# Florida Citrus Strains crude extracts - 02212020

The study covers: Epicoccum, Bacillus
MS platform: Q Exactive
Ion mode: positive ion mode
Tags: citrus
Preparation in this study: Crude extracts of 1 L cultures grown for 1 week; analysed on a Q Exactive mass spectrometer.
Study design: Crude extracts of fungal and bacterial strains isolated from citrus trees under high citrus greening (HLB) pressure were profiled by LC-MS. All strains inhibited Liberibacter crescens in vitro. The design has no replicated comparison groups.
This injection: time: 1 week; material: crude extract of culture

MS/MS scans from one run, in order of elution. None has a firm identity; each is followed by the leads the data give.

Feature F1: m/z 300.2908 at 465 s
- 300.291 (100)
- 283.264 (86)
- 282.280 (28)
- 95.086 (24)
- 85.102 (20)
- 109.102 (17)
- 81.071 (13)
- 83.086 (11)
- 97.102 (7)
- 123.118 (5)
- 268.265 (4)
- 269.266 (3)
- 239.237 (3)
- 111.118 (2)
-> [M+H]+ of C18H37NO2; probably Palmitoylethanolamide, CCCCCCCCCCCCCCCC(=O)NCCO or a near isomer.
Peak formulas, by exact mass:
- 300.291: precursor
- 283.264: C18H35O2+ (NH3 lost)
- 282.280: C18H36NO+ (H2O lost)
- 268.265: C17H34NO+ (CH4O lost)
- 123.118: C9H15+
- 109.102: C8H13+
- 97.102: C7H13+
- 95.086: C7H11+
- 85.102: C6H13+
- 83.086: C6H11+
- 81.071: C6H9+
Candidates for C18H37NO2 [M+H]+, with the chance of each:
- Palmitoylethanolamide, CCCCCCCCCCCCCCCC(=O)NCCO (0.76)
- 2-aminoethyl hexadecanoate, CCCCCCCCCCCCCCCC(=O)OCCN (0.04)
- other (0.20)

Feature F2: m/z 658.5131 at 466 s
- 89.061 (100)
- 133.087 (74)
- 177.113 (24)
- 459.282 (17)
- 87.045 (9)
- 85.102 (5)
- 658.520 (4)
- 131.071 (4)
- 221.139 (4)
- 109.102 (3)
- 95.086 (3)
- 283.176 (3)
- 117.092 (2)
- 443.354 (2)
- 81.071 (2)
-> C33H72NO11+; most likely C33H68O11 as [M+NH4]+. No structure assigned. Class: Organooxygen compounds.
Peak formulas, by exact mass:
- 658.520: precursor
- 459.282: C20H43O11+
- 221.139: C10H21O5+
- 177.113: C8H17O4+
- 133.087: C6H13O3+
- 131.071: C6H11O3+
- 89.061: C4H9O2+
- 87.045: C4H7O2+
- 85.102: C6H13+
Candidates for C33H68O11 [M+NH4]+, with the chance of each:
- C13-Alcohol-10-ethoxylate, CCCCCCCCCCCCCOCCOCCOCCOCCOCCOCCOCCOCCOCCOCCO (0.23)
- CCCCCCCCCCCC(C)OCCOCCOCCOCCOCCOCCOCCOCCOCCOCCO (0.20)
- CC(C)CCCCCCCCCCOCCOCCOCCOCCOCCOCCOCCOCCOCCOCCO (0.05)
- other (0.52)

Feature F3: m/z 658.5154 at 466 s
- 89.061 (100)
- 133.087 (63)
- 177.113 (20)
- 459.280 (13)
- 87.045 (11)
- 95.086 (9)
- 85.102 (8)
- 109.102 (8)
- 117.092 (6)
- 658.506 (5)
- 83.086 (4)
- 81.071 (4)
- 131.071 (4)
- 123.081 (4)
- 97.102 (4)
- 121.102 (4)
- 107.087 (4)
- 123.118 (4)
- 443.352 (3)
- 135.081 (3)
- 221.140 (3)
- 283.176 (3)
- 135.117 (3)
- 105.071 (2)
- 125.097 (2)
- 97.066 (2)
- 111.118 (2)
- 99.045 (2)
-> [M+NH4]+ of C33H68O11; a weak lead is C13-Alcohol-10-ethoxylate, CCCCCCCCCCCCCOCCOCCOCCOCCOCCOCCOCCOCCOCCOCCO or something close to it. Class: Organooxygen compounds. This scan alone may not settle the call.
Peak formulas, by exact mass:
- 658.506: precursor
- 177.113: C8H17O4+
- 133.087: C6H13O3+
- 131.071: C6H11O3+
- 123.081: C8H11O+
- 121.102: C9H13+
- 117.092: C6H13O2+
- 109.102: C8H13+
- 97.102: C7H13+
- 95.086: C7H11+
- 89.061: C4H9O2+
- 87.045: C4H7O2+
- 85.102: C6H13+
- 83.086: C6H11+
- 81.071: C6H9+
Candidates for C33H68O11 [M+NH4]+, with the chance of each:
- C13-Alcohol-10-ethoxylate, CCCCCCCCCCCCCOCCOCCOCCOCCOCCOCCOCCOCCOCCOCCO (0.33)
- CC(C)CCCCCCCCCCOCCOCCOCCOCCOCCOCCOCCOCCOCCOCCO (0.04)
- other (0.63)

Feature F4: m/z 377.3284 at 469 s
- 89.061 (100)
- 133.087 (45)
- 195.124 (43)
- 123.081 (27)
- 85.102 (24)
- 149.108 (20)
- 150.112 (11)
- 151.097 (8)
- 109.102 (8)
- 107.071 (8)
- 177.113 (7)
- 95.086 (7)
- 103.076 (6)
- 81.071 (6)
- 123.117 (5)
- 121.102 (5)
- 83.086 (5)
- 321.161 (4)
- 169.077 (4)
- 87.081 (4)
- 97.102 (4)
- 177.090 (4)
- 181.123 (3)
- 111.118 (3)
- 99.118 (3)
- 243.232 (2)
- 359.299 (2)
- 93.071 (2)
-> [M+H]+ of C21H44O5; a weak lead is 2-[2-[2-(2-tridecoxyethoxy)ethoxy]ethoxy]ethanol, CCCCCCCCCCCCCOCCOCCOCCOCCO or something close to it. Class: Organooxygen compounds.
Peak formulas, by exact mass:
- 195.124: C8H19O5+
- 151.097: C6H15O4+
- 123.117: C9H15+
- 123.081: C8H11O+
- 121.102: C9H13+
- 109.102: C8H13+
- 107.071: C4H11O3+
- 103.076: C5H11O2+
- 95.086: C7H11+
- 85.102: C6H13+
- 83.086: C6H11+
- 81.071: C6H9+
Candidates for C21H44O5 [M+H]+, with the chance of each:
- 2-[2-[2-(2-tridecoxyethoxy)ethoxy]ethoxy]ethanol, CCCCCCCCCCCCCOCCOCCOCCOCCO (0.59)
- other (0.41)

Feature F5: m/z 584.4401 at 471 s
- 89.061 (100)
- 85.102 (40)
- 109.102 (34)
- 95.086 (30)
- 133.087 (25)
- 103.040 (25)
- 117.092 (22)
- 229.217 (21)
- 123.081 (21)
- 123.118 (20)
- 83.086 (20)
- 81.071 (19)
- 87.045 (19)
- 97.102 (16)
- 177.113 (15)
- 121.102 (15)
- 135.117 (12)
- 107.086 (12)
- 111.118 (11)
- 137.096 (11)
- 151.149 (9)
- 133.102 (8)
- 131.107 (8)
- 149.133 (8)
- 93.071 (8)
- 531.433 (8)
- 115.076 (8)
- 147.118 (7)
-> C29H62NO10+; most likely C29H58O10 as [M+NH4]+. No structure assigned. This scan alone may not settle the call.
Peak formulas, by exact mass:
- 229.217: C14H29O2+
- 177.113: C8H17O4+
- 151.149: C11H19+
- 149.133: C11H17+
- 147.118: C11H15+
- 137.096: C9H13O+
- 135.117: C10H15+
- 133.102: C10H13+
- 133.087: C6H13O3+
- 131.107: C7H15O2+
- 123.118: C9H15+
- 123.081: C8H11O+
- 121.102: C9H13+
- 117.092: C6H13O2+
- 115.076: C6H11O2+
- 111.118: C8H15+
- 109.102: C8H13+
- 107.086: C8H11+
- 103.040: C4H7O3+
- 97.102: C7H13+
- 95.086: C7H11+
- 93.071: C7H9+
- 89.061: C4H9O2+
- 87.045: C4H7O2+
- 85.102: C6H13+
- 83.086: C6H11+
- 81.071: C6H9+
Candidates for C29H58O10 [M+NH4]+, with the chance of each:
- CCCCCCCCCCCCOCCOCCOCCOCCOCCOCCOCCOCC(=O)OC (0.15)
- CCCCCCCCCCOCCOCCOCCOCCOCCOCCOCCOCCC(=O)OCC (0.11)
- other (0.74)

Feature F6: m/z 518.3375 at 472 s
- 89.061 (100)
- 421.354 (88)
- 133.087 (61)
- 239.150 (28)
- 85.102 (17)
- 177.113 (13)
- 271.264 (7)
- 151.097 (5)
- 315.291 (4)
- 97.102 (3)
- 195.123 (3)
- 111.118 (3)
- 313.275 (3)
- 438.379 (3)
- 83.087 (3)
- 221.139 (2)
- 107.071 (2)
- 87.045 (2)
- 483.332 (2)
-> [M+NH4]+ of C23H48O9S; probably CCCCCCCCCCCCCOCCOCCOCCOCCOCCOS(=O)(=O)O or a near isomer. Class: Organic sulfuric acids and derivatives.
Peak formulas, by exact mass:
- 421.354: C23H49O6+ (H3NO3S lost)
- 271.264: C17H35O2+
- 239.150: C10H23O6+
- 177.113: C8H17O4+
- 151.097: C6H15O4+
- 133.087: C6H13O3+
- 89.061: C4H9O2+
- 85.102: C6H13+
Candidates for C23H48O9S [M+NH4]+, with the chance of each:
- CCCCCCCCCCCCCOCCOCCOCCOCCOCCOS(=O)(=O)O (0.70)
- other (0.30)

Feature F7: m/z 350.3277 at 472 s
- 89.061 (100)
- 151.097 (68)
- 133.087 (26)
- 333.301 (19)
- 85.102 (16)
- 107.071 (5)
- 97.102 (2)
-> [M+NH4]+ of C19H40O4; a weak lead is 2-[2-(2-tridecoxyethoxy)ethoxy]ethanol, CCCCCCCCCCCCCOCCOCCOCCO or something close to it. Class: Organooxygen compounds.
Peak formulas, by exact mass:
- 333.301: C19H41O4+ (NH3 lost)
- 151.097: C6H15O4+
- 107.071: C4H11O3+
- 85.102: C6H13+
Candidates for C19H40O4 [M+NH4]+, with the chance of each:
- 2-[2-(2-tridecoxyethoxy)ethoxy]ethanol, CCCCCCCCCCCCCOCCOCCOCCO (0.58)
- other (0.42)

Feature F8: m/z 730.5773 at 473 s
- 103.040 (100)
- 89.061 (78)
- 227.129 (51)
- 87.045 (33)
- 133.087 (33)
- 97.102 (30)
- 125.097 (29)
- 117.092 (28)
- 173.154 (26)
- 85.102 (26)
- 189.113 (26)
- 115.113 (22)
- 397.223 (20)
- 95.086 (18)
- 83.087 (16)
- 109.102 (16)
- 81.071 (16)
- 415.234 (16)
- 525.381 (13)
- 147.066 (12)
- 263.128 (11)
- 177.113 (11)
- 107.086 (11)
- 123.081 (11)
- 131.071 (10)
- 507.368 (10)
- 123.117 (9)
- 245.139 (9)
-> Low-mass fragments fit 133.087 C6H13O3+, 131.071 C6H11O3+, 125.097 C8H13O+, 123.117 C9H15+, 123.081 C8H11O+, 117.092 C6H13O2+, 115.113 C7H15O+, 109.102 C8H13+, 107.086 C8H11+, 103.040 C4H7O3+, 97.102 C7H13+, 95.086 C7H11+, 89.061 C4H9O2+, 87.045 C4H7O2+, 85.102 C6H13+, 83.087 C6H11+, 81.071 C6H9+. Possible markers: 133.087 (polyethylene glycol unit), 89.061 (polyethylene glycol unit). No confident formula. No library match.
